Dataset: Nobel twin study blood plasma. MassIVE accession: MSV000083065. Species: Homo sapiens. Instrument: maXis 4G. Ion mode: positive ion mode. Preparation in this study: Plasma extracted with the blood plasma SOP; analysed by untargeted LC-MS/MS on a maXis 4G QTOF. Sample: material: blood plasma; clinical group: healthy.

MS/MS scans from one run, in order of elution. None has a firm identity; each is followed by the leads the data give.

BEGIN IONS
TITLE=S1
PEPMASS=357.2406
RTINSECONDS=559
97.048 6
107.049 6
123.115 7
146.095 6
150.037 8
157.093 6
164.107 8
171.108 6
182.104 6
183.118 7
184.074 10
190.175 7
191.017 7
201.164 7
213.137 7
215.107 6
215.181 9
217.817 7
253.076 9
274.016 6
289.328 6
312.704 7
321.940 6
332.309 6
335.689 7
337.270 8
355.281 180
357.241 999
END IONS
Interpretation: Best ion formula, uncertain: C21H34NaO3+. This scan alone may not settle the call.

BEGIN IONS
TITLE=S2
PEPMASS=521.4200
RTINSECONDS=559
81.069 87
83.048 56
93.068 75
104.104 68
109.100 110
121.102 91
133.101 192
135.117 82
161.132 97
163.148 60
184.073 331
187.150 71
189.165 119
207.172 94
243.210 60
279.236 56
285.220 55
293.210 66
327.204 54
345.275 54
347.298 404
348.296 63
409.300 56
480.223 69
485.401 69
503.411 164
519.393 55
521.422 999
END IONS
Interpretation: Low-mass fragments fit 163.148 C12H19+, 161.132 C12H17+, 133.101 C10H13+. Formula: undetermined. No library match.

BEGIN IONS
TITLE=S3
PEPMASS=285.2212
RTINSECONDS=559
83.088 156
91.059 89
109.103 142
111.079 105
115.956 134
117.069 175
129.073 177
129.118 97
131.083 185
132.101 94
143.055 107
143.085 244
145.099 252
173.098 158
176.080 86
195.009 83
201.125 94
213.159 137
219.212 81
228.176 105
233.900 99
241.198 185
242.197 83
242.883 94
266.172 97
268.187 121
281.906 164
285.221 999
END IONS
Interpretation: Composition C20H29O+; not identified further. Some main peaks are unassigned, so the spectrum may be mixed.

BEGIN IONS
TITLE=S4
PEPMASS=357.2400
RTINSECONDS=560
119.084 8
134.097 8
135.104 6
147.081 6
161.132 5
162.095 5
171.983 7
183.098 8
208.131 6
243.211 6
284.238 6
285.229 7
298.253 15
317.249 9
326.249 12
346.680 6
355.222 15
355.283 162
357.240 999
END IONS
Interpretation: Best ion formula, uncertain: C21H34NaO3+. This scan alone may not settle the call.

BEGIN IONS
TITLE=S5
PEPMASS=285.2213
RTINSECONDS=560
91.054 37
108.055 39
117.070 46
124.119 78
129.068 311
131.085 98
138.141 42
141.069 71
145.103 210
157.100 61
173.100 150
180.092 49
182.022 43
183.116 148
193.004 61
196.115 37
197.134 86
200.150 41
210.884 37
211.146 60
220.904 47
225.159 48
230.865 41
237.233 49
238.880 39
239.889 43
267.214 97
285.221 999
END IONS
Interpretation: Best ion formula, uncertain: C20H29O+.

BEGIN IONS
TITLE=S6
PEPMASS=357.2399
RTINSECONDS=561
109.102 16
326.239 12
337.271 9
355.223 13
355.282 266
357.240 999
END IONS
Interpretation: Best ion formula, uncertain: C21H34NaO3+. This scan alone may not settle the call.

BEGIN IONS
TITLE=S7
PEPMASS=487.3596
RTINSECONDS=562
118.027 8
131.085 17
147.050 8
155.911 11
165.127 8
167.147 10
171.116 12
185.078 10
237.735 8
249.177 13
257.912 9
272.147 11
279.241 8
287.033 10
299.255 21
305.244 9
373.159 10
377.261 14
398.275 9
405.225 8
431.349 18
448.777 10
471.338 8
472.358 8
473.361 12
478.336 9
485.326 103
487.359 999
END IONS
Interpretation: Low-mass fragments fit 171.116 C13H15+, 165.127 C11H17O+. Formula: undetermined. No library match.

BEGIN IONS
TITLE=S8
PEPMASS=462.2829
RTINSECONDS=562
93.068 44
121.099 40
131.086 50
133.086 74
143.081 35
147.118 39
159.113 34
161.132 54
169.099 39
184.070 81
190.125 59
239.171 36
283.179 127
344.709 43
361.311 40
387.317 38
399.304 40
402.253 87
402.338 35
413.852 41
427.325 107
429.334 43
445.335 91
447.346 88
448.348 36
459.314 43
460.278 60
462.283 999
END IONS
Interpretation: Low-mass fragments fit 161.132 C12H17+, 143.081 C6H11N2O2+, 133.086 C6H13O3+. Commonly read as 133.086 (polyethylene glycol unit), though other structures fit. Formula: undetermined. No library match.
